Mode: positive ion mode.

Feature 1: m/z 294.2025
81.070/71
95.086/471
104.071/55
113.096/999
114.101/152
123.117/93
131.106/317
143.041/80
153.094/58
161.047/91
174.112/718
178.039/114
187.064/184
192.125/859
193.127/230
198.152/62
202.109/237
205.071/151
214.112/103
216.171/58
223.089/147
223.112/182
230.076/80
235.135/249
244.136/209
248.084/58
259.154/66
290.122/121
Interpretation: Tentative composition C12H28N3O5+. Another ion of the same compound would help confirm this. It comes off at 3.5 min.

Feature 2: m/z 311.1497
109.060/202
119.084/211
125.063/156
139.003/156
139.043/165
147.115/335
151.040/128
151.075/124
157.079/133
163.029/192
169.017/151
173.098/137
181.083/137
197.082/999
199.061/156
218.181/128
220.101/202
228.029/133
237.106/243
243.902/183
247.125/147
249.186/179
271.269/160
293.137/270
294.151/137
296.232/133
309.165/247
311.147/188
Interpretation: Tentative composition C16H23O6+. A better scan would help confirm this. Some main peaks are unassigned, so the spectrum may be mixed. It comes off at 3.8 min.

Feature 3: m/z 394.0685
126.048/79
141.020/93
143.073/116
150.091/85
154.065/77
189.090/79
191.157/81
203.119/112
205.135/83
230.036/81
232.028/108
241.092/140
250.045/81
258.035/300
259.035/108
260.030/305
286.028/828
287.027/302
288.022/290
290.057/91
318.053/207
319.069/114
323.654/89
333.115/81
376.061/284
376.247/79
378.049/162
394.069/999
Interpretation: Tentative composition C18H17ClNO7+. A better scan would help confirm this. It comes off at 4.2 min.

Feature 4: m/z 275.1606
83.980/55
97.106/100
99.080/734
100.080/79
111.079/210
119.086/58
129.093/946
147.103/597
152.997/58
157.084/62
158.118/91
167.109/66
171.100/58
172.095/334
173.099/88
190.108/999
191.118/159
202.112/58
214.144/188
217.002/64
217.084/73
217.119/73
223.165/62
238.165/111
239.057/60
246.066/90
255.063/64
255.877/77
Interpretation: Likely formula C12H22N2O5 ([M+H]+, ion C12H23N2O5+). It comes off at 4.0 min.

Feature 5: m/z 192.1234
83.086/25
84.959/29
91.053/26
93.070/23
95.085/352
97.992/29
100.967/34
106.050/28
113.096/999 (C7H13O+ (loss of CH5NO3))
114.102/51
115.077/28
117.071/30
120.025/26
128.939/24
131.105/345
133.019/23
135.040/25
145.042/36
146.992/33
148.075/38
164.983/25
166.998/26
167.980/28
172.080/34
173.099/25
174.114/286
176.075/47
187.069/25
Interpretation: Tentative composition C8H18NO4+. A better scan would help confirm this. It comes off at 3.5 min.

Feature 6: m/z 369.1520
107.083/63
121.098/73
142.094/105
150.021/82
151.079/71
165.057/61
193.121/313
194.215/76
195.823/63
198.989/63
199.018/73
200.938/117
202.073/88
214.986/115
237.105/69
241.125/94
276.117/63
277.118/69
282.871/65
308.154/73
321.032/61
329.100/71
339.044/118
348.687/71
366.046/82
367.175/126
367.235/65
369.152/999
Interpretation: Tentative composition C16H26NaO8+. It comes off at 3.8 min.

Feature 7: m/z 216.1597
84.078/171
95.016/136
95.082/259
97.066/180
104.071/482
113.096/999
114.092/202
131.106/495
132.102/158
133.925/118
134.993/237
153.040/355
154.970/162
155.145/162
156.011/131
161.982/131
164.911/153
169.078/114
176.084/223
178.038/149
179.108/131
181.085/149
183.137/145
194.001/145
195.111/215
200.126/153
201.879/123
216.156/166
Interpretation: Likely formula C11H21NO3 ([M+H]+, ion C11H22NO3+). It comes off at 3.5 min.

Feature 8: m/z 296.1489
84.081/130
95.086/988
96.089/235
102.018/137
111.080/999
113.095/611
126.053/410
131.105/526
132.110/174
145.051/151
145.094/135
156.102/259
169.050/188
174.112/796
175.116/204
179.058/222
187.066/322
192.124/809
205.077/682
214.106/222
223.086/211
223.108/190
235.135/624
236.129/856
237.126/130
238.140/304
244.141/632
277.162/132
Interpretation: Tentative composition C15H22NO5+. It comes off at 3.6 min.

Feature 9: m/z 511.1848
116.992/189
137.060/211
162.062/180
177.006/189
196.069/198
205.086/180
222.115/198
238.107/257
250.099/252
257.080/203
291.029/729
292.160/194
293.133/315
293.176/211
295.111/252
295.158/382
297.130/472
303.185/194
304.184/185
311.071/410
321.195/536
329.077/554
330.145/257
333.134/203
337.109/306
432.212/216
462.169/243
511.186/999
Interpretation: Fragments with one fitting formula: 137.060 C8H9O2+. It comes off at 3.8 min.

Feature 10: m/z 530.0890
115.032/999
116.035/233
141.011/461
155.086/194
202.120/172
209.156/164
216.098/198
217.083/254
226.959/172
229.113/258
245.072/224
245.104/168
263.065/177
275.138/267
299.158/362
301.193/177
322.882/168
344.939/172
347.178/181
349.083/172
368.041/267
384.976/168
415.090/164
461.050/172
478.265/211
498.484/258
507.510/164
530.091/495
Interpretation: Fragments with one fitting formula: 155.086 C12H11+. It comes off at 4.1 min.

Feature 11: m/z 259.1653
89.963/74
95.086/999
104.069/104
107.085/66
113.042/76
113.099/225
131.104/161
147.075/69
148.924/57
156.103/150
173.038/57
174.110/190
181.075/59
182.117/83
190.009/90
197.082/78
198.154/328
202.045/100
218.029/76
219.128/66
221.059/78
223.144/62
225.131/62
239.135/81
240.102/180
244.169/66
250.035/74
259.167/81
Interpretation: Likely formula C12H22N2O4 ([M+H]+, ion C12H23N2O4+). It comes off at 3.5 min.

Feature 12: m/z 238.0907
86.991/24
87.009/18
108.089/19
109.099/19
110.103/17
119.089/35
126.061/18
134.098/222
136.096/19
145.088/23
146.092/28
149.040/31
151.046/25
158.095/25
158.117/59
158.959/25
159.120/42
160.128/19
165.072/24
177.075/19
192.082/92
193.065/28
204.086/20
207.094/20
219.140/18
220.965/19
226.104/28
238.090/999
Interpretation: Ion formula C12H16NO2S+; adduct and structure open. A better scan would help confirm this. It comes off at 3.8 min.

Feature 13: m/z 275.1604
93.071/23
95.086/89 (C7H11+)
111.080/999 (C7H11O+)
112.084/89
113.096/45 (C7H13O+)
129.090/47 (C7H13O2+)
172.097/224 (C8H14NO3+)
174.112/103 (C8H16NO3+)
192.124/52 (C8H18NO4+ (loss of C4H5NO))
Interpretation: Likely formula C12H22N2O5 ([M+H]+, ion C12H23N2O5+). Another ion of the same compound would help confirm this. It comes off at 3.6 min.

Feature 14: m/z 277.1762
95.085/623 (C7H11+)
96.089/64
104.070/41
106.051/23
113.097/999 (C7H13O+)
114.100/81
131.107/470 (C7H15O2+)
132.114/25
156.103/36
174.113/755 (C8H16NO3+)
175.116/67
192.123/231 (C8H18NO4+ (loss of C4H7NO))
193.126/39
198.150/61 (C11H20NO2+ (loss of CH5NO3))
216.162/79
259.170/44
Interpretation: Tentatively CC(O)CC(C)(COC(N)=O)COC(=O)NC(C)C (C12H24N2O5, [M+H]+). It comes off at 3.5 min.
Chance of each structure for C12H24N2O5 [M+H]+: CC(O)CC(C)(COC(N)=O)COC(=O)NC(C)C (0.54); CCCNC(=O)OCC(C)(COC(N)=O)CC(C)O (in silico) (0.03); not listed (0.43)

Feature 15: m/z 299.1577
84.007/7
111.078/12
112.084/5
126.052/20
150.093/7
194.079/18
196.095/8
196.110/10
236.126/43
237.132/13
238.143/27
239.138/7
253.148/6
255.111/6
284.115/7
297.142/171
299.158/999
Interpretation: Ion formula C12H24N2NaO5+; adduct and structure open. Another ion of the same compound would help confirm this. It comes off at 3.6 min.

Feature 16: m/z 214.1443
84.960/37
85.064/47 (C5H9O+)
99.080/45 (C6H11O+)
99.095/37
111.080/999 (C7H11O+)
112.086/33
121.104/37
125.989/71
129.091/41 (C7H13O2+ (loss of C4H7NO))
133.045/80
134.985/49
138.966/46
140.142/48
149.942/92
151.074/38
154.123/920 (C9H16NO+ (loss of C2H4O2))
155.016/32
155.125/137
162.008/42
167.061/36
172.959/37
178.024/68
183.996/33
186.091/34
196.130/71
203.022/54
212.134/40
214.146/186 (C11H20NO3+ (precursor))
Interpretation: Likely formula C11H19NO3 ([M+H]+, ion C11H20NO3+). It comes off at 3.6 min.

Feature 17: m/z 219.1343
97.101/451 (C7H13+)
98.105/44
115.111/42 (C7H15O+)
158.118/999 (C8H16NO2+ (loss of CH3NO2))
159.121/111
219.134/23 (C9H19N2O4+ (precursor))
Interpretation: [M+H]+ of C9H18N2O4; a weak lead is Meprobamate, CCCC(C)(COC(N)=O)COC(N)=O or something close to it. Class: Carboxylic acids and derivatives. It comes off at 3.8 min.
Chance of each structure for C9H18N2O4 [M+H]+: Meprobamate, CCCC(C)(COC(N)=O)COC(N)=O (0.37); [2-(carbamoyloxymethyl)-2-ethylbutyl] carbamate, CCC(CC)(COC(N)=O)COC(N)=O (0.06); (5-carbamoyloxy-4,4-dimethylpentyl) carbamate, CC(C)(CCCOC(N)=O)COC(N)=O (0.03); [2-(carbamoyloxymethyl)-3-methylpentyl] carbamate, CCC(C)C(COC(N)=O)COC(N)=O (0.03); not listed (0.51)

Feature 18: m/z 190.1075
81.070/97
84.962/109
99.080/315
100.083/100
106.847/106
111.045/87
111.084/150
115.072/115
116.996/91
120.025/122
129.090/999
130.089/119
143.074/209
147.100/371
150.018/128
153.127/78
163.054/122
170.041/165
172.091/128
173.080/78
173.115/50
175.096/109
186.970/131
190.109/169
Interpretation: Ion formula C8H16NO4+; adduct and structure open. It comes off at 4.0 min.

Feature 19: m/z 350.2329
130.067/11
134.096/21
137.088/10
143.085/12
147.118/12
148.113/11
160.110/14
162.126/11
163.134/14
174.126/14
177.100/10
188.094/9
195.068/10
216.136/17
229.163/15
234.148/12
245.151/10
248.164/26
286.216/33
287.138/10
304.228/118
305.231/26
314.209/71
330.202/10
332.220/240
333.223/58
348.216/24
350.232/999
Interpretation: Likely formula C20H31NO4 ([M+H]+, ion C20H32NO4+). It comes off at 4.1 min.

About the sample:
Organism: Homo sapiens
Mass spectrometer: maXis 4G
Preparation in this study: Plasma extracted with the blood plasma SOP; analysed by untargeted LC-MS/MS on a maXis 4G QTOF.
Clinical group: healthy
Material: blood plasma
Dataset: Nobel twin study blood plasma
